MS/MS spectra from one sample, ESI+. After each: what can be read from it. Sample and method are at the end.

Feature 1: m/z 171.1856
55.0547 4% / 72.0447 27% / 72.0811 10% C4H10N+ (C6H13N lost) / 83.0858 7% C6H11+ (C4H12N2 lost) / 84.9599 3%
86.0966 4% / 88.9527 26% / 89.0711 48% / 89.9399 5% / 100.1121 83% C6H14N+ (C4H9N lost)
101.1155 5% / 106.9632 5% / 107.9504 5% / 113.1073 22% C6H13N2+ (C4H10 lost) / 125.9609 4%
130.0611 31% / 130.9664 17% / 142.1466 100% / 143.1496 9% / 148.0183 5%
148.9771 40% / 171.1854 15% C10H23N2+ precursor
C10H23N2+; most likely C10H22N2 as [M+H]+. No structure assigned. Eluted at 3.1 min.
Ranked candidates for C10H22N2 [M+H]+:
N,N,N',N'-tetraethylethene-1,2-diamine, CCN(C=CN(CC)CC)CC, p=0.14
something else, p=0.86

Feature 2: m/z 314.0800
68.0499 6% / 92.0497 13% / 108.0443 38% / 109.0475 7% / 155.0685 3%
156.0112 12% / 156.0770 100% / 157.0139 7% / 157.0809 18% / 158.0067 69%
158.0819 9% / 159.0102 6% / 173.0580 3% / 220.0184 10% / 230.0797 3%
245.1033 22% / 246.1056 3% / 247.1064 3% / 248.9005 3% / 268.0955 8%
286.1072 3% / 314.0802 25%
Low-mass fragments fit 158.0819 C7H12NO3+, 92.0497 C6H6N+, 68.0499 C4H6N+. Candidate ion formulas, none certain: C12H16N3O5S+ (73% of fragment height). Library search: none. Eluted at 3.1 min.

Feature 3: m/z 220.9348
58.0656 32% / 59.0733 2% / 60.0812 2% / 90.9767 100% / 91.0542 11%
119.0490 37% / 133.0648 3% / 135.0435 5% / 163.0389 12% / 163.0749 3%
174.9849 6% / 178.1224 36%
No formula scored well. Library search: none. Eluted at 3.7 min.

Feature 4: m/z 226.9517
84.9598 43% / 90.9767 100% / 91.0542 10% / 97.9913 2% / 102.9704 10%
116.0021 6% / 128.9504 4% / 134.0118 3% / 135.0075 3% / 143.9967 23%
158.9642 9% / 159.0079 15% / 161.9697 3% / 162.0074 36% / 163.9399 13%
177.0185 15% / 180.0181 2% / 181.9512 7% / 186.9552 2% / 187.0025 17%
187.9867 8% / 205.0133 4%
Reads as salt cluster ion (C3HO4F3Na3+). Eluted at 4.5 min.

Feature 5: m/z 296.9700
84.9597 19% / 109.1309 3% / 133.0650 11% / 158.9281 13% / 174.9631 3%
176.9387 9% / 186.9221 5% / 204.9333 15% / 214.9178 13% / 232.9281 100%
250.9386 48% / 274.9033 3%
Reads as inorganic or metal-containing ion. Eluted at 4.6 min.

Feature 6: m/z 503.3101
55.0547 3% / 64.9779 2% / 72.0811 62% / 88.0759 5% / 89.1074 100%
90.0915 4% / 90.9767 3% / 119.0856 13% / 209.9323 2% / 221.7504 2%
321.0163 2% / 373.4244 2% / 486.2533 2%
Low-mass fragments fit 119.0856 C9H11+, 89.1074 C4H13N2+, 72.0811 C4H10N+. Candidate ion formulas, none certain: C28H43N2O6+ (68% of fragment height). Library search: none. Eluted at 4.9 min.

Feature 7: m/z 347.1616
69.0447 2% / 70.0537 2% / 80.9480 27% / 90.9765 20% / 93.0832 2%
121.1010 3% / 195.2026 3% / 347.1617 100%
Low-mass fragments fit 121.1010 C9H13+, 69.0447 C3H5N2+. No formula scored well. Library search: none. Eluted at 5.0 min.

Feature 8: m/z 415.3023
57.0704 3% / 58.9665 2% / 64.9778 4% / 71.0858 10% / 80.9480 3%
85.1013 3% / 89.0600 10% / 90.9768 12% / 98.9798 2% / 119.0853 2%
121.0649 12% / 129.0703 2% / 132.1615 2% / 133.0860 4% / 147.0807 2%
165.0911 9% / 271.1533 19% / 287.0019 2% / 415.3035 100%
Low-mass fragments fit 129.0703 C10H9+, 119.0853 C9H11+, 89.0600 C4H9O2+, 85.1013 C6H13+, 71.0858 C5H11+, 57.0704 C4H9+. Possible markers: 89.0600 (polyethylene glycol unit). No formula scored well. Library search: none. Eluted at 5.4 min.

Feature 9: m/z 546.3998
57.0704 20% C4H9+ / 64.9778 3% / 71.0858 42% C5H11+ / 80.9480 4% / 85.1014 28% C6H13+
87.0441 4% C4H7O2+ / 89.0598 100% / 90.0632 3% / 93.0697 3% / 121.0649 28% C8H9O+
133.0859 75% / 134.0894 3% / 147.0805 11% C10H11O+ / 149.0961 4% C10H13O+ / 165.0912 20% C10H13O2+
177.1123 19% / 209.1174 5% C12H17O3+ / 247.2056 24% C17H27O+ / 291.2317 21% C19H31O2+ / 292.2363 3%
403.2339 14% C20H35O8+ / 529.3748 14% C29H53O8+ (NH3 lost)
Tentatively CCCCCCCCCc1ccc(OCCOCCOCCOCCOCCOCCOCCO)cc1 (C29H52O8, [M+NH4]+). Class: Phenol ethers. Eluted at 5.4 min.
Ranked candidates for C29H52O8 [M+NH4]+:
CCCCCCCCCc1ccc(OCCOCCOCCOCCOCCOCCOCCO)cc1, p=0.55
CCCCCCC(C)(C)c1ccc(OCCOCCOCCOCCOCCOCCOCCO)cc1, p=0.09
CCC(C)CCC(CC)c1ccc(OCCOCCOCCOCCOCCOCCOCCO)cc1, p=0.04
something else, p=0.32

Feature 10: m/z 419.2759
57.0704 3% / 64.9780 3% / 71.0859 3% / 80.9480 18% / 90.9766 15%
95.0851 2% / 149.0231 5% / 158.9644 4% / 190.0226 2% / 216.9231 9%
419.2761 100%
Ion formula probably C23H40NaO5+. This ion alone may not settle the call. Eluted at 5.4 min.

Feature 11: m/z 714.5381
57.0340 100% C3H5O+ / 58.9708 6% / 59.0496 39% C3H7O+ / 99.0805 12% C6H11O+ / 115.0751 12% C6H11O2+
151.0912 6% / 157.1227 42% C9H17O2+ / 223.7793 7% / 240.8435 9% / 243.7330 7%
298.2732 8% C18H36NO2+ / 512.7720 8% / 653.9274 8%
Ion formula probably C36H76NO12+. Eluted at 5.4 min.
Ranked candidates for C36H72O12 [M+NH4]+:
C=CCOCC(C)OCC(C)OCC(C)OCC(C)OCC(C)OCC(C)OCC(C)OCC(C)OCC(C)OCC(C)OCC(C)O (in silico), p=0.14
something else, p=0.86

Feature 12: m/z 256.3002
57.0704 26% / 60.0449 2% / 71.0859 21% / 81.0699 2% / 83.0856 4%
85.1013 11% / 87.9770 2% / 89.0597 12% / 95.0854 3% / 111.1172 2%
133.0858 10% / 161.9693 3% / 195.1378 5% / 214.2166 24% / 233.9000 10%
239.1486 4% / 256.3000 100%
Ion formula C17H38N+; adduct and structure open. Eluted at 5.6 min.

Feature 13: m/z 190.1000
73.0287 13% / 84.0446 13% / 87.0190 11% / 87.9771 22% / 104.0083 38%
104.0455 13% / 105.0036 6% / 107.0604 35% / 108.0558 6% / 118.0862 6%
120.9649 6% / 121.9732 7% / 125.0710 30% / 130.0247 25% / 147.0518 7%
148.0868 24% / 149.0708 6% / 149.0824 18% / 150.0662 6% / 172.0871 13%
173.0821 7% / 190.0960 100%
Low-mass fragments fit 84.0446 C4H6NO+. Possible markers: 84.0446 (glutamate or glutamine fragment). No formula scored well. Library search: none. Eluted at 5.6 min.

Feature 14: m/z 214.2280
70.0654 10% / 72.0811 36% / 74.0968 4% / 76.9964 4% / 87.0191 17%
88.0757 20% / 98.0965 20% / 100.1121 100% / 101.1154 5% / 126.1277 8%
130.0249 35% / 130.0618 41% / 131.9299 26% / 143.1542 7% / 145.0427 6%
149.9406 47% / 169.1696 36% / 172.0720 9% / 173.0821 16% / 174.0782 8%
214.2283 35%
C12H28N3+; most likely C12H27N3 as [M+H]+. No structure assigned. Eluted at 5.7 min.

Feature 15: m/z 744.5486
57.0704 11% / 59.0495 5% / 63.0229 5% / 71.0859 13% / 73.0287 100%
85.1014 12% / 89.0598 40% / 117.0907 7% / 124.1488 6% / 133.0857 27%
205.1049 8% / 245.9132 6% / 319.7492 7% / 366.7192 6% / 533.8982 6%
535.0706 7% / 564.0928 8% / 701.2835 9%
Low-mass fragments fit 89.0598 C4H9O2+, 85.1014 C6H13+, 73.0287 C3H5O2+, 71.0859 C5H11+, 63.0229 C5H3+, 59.0495 C3H7O+, 57.0704 C4H9+. Possible markers: 89.0598 (polyethylene glycol unit). No formula scored well. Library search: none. Eluted at 5.7 min.

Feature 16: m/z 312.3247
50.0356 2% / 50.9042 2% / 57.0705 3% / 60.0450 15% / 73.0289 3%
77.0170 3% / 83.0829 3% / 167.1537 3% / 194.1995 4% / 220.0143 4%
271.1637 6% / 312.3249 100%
Ion formula C20H42NO+; adduct and structure open. This scan alone may not settle the call. Eluted at 6.0 min.

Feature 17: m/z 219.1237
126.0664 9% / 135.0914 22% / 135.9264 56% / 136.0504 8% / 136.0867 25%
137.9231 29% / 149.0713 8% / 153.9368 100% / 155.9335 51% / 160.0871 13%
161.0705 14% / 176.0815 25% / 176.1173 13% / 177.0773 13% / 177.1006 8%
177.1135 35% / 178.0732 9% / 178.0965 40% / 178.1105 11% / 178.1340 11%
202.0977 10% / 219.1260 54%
Losses from the precursor: C2H2O to 177.1135, C3H6 to 177.0773, HNCO to 176.1173. Low-mass fragments fit 135.0914 C8H11N2+. No formula scored well. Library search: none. Eluted at 7.1 min.

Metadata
Mass spectrometer: Q Exactive
Run type: blank
Dataset: ONR MouseStudy
Tags: Sleep Disruption
